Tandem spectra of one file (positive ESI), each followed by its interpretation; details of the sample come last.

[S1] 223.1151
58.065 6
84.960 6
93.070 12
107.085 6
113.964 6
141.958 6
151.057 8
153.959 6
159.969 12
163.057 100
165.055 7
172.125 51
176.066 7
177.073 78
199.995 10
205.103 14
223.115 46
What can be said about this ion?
Likely formula C13H18OS ([M+H]+, ion C13H19OS+). Class: Thiophenols. Estimated probability 0.89. RT = 271 s.
Peak assignments: m/z 93.070 C7H9+; m/z 107.085 C8H11+; m/z 151.057 C9H11S+; m/z 163.057 C10H11S+; m/z 172.125 C13H16+•; m/z 177.073 C11H13S+; m/z 205.103 C13H17S+; m/z 223.115 C13H19OS+ (precursor)

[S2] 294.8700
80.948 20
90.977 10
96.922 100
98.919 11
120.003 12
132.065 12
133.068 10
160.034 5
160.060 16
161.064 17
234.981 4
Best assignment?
No annotation. RT = 15 s

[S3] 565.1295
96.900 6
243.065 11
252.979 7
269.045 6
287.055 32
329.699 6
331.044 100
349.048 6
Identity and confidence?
Tentative formulas, best first: C24H25N2O14+, score 0.81; C16H31N4O14P2+, score 0.18. Assuming C24H25N2O14+: fragment formulas: 331.044 C16H11O8+, 287.055 C15H11O6+, 269.045 C15H9O5+, 243.065 C14H11O4+. RT = 24 s

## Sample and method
Organism or sample type: Homo sapiens
Instrument: Q Exactive
Study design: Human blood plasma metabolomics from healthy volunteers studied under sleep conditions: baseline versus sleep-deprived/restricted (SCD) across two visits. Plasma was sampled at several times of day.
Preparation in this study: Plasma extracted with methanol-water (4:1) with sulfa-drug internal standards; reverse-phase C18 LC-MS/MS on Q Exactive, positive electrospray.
This injection: time: Visit1; sampling clock time: 23:15; extract: methanol-water (4:1); method: C18 positive mode Q Exactive; clinical group: sleep deprivation; material: blood plasma
Study: ONR Primary - Human-Plasma
Repository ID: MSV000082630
